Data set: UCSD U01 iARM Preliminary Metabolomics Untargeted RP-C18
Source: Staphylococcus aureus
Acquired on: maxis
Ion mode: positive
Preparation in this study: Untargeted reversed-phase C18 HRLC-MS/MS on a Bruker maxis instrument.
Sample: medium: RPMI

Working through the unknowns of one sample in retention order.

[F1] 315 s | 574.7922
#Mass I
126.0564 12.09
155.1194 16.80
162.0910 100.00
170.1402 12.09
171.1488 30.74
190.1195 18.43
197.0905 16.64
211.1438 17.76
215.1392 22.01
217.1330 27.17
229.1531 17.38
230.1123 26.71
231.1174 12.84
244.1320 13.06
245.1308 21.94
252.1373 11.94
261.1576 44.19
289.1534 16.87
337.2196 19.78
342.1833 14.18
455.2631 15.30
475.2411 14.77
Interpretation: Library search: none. No formula scored well.

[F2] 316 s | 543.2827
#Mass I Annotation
116.0708 5.81 C5H10NO2+
120.0802 6.63 C8H10N+
136.0749 7.28
141.0656 8.28 C6H9N2O2+
147.0802 5.86 C10H11O+
156.1026 22.38 C8H14NO2+
172.1160 8.92 C9H18NS+
183.1490 13.50 C10H19N2O+
184.0947 7.28 C4H14N3O5+
216.1364 5.58 C9H18N3O3+
229.1552 100.00 C11H21N2O3+
230.1574 17.11
239.1365 14.04 C7H19N4O5+
240.1404 5.81
242.1256 5.86 C8H20NO7+
244.1272 5.44 C10H18N3O4+
245.1227 6.36
263.1425 6.91
269.1306 7.32
287.1407 41.82
288.1399 10.11
315.1379 8.69
Interpretation: Best ion formula, uncertain: C25H43N4O7S+. Confidence 0.71.

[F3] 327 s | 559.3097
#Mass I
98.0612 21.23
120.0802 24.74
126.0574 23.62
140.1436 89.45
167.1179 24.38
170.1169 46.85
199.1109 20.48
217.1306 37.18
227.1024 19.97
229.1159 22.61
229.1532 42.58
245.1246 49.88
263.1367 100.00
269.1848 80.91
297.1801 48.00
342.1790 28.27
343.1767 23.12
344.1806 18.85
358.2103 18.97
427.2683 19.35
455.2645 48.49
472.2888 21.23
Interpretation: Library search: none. No formula scored well. Neutral losses: C5H8O4 to 427.2683. Fragments with one fitting formula: 140.1436 C9H18N+.

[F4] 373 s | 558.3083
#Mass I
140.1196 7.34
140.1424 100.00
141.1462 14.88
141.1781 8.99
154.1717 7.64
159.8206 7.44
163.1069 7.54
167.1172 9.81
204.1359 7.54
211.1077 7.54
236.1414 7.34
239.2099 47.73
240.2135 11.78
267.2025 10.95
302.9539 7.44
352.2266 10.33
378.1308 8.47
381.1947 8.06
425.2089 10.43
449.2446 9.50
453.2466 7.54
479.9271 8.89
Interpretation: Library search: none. No formula scored well. Fragments with one fitting formula: 163.1069 C6H15N2O3+, 140.1424 C9H18N+.

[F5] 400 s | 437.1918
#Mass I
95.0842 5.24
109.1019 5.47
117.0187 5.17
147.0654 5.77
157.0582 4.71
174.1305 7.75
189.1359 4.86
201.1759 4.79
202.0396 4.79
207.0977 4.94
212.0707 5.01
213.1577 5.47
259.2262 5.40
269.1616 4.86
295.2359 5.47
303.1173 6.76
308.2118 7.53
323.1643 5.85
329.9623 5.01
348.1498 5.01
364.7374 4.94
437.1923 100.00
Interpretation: Best ion formula, uncertain: C24H30NaO6+. Another ion of the same compound would help confirm this.

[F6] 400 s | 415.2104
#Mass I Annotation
87.0337 7.64
91.0576 8.47
92.0588 8.94
93.0629 7.73
103.0524 7.54
107.0872 19.09 C8H11+
119.0861 100.00 C9H11+
120.0896 27.47
129.0523 5.40
133.0688 7.26
135.0795 26.54 C9H11O+
142.0819 5.77
150.1089 6.70
162.1133 5.59
167.1199 6.70
175.0183 5.40
233.1774 5.59 C12H25O4+
282.8968 5.68
288.2684 6.33
371.3311 6.15
380.6826 6.05
413.2315 6.33
Interpretation: Ion C24H31O6+, likely [M+H]+ of C24H30O6; structure open. Confidence 0.81.

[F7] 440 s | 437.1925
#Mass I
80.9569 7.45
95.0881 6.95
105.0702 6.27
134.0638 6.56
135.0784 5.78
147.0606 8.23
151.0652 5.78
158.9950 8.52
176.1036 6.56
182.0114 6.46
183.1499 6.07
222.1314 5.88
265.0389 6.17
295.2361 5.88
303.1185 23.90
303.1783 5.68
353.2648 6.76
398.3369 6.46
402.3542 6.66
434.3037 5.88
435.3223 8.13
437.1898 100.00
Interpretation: Best ion formula, uncertain: C24H30NaO6+. Another ion of the same compound would help confirm this.

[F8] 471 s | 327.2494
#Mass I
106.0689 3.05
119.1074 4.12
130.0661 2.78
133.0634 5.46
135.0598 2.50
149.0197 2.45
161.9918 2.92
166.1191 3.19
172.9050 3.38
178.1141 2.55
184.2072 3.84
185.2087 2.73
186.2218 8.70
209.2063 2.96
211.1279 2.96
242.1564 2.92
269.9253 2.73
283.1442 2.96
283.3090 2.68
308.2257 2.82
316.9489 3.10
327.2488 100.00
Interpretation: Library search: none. No formula scored well. Fragments with one fitting formula: 119.1074 C6H15O2+.

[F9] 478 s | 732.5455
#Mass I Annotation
87.0452 28.30 C4H7O2+
89.0615 25.98 C4H9O2+
125.1349 7.15
128.0402 7.36
133.0860 100.00 C6H13O3+
134.0907 11.25
151.1481 7.15 C11H19+
176.0923 6.84 C7H14NO4+
177.1132 54.98 C8H17O4+
182.9700 7.89
195.0022 51.42
203.1232 8.94
221.1354 26.39 C17H17+
309.1776 13.15
312.2382 7.68
377.2592 7.15
463.2896 7.89
537.4872 7.99 C34H65O4+
547.3302 53.22 C24H51O13+
548.3322 7.99
728.4433 6.94
730.4890 10.72
Interpretation: Best ion formula, uncertain: C36H78NO13+. Confidence 0.75.

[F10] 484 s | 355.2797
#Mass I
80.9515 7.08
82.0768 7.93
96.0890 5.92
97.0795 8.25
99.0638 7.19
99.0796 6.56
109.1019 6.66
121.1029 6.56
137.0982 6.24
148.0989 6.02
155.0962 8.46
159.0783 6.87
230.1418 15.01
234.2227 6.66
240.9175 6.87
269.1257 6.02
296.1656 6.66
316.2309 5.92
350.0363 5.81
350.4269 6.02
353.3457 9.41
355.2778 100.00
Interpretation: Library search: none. No formula scored well. Fragments with one fitting formula: 137.0982 C9H13O+, 121.1029 C9H13+.

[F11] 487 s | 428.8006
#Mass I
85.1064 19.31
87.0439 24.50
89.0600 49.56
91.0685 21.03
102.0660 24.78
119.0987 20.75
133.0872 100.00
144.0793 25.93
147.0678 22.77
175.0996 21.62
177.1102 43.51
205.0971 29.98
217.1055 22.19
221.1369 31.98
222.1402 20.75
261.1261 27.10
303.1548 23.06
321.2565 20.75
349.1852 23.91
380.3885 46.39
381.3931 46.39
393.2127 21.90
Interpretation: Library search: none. No formula scored well. Fragments with one fitting formula: 89.0600 C4H9O2+, 87.0439 C4H7O2+.

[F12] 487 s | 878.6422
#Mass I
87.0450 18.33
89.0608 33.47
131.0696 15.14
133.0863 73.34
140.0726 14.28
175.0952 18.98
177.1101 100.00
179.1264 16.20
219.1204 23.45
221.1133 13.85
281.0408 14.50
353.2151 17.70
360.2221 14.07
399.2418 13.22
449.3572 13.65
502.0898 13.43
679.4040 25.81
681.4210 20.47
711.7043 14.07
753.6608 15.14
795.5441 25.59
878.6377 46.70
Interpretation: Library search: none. No formula scored well. Fragments with one fitting formula: 89.0608 C4H9O2+, 87.0450 C4H7O2+.

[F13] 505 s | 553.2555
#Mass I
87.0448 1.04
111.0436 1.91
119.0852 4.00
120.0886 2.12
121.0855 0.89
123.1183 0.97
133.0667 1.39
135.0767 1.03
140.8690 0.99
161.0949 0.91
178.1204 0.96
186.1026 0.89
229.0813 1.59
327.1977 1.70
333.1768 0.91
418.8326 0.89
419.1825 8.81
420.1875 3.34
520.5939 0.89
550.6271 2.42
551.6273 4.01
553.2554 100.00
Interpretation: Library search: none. No formula scored well. Fragments with one fitting formula: 123.1183 C9H15+, 121.0855 C5H13O3+, 87.0448 C4H7O2+.

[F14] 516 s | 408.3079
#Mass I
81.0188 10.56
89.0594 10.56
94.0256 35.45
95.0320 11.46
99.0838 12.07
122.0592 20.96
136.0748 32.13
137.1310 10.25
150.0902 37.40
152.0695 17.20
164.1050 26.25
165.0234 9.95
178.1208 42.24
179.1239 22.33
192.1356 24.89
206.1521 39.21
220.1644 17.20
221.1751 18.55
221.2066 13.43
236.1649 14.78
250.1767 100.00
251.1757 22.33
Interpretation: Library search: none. No formula scored well. Fragments with one fitting formula: 89.0594 C4H9O2+.

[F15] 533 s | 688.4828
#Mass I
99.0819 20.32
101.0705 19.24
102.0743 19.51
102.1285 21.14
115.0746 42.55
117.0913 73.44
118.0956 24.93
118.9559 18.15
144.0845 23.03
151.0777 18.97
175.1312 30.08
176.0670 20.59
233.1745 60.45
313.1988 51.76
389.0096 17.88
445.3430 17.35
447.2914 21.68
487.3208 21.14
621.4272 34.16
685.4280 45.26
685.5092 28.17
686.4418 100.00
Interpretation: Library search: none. No formula scored well. Fragments with one fitting formula: 102.1285 C6H16N+, 101.0705 C4H9N2O+.

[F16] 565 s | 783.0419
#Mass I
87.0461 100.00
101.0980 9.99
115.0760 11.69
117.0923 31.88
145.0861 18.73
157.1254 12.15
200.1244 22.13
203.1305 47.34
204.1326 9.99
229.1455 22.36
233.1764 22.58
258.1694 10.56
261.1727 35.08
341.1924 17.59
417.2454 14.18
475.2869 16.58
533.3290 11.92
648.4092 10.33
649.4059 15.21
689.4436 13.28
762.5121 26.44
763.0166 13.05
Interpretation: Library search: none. No formula scored well. Fragments with one fitting formula: 101.0980 C6H13O+, 87.0461 C4H7O2+.

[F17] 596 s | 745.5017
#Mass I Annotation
82.0770 3.37
87.0431 3.71
139.0818 3.52
195.0027 100.00 C3H9NaO6P+
196.0038 6.89
200.1227 3.32
200.9508 5.81
216.9208 4.50
218.9211 4.01
226.9496 6.60
235.2405 3.86
260.8327 4.06
281.0546 3.27
475.2924 3.86
495.3493 3.27
533.3179 3.52
551.5027 14.51
552.5065 6.70
555.8623 3.57
573.4786 3.27
685.4333 3.81
745.4988 20.13 C38H75NaO10P+ precursor
Interpretation: Ion C38H75NaO10P+, likely [M+Na]+ of C38H75O10P; structure open. Class: Glycerophospholipids. Confidence 0.83.
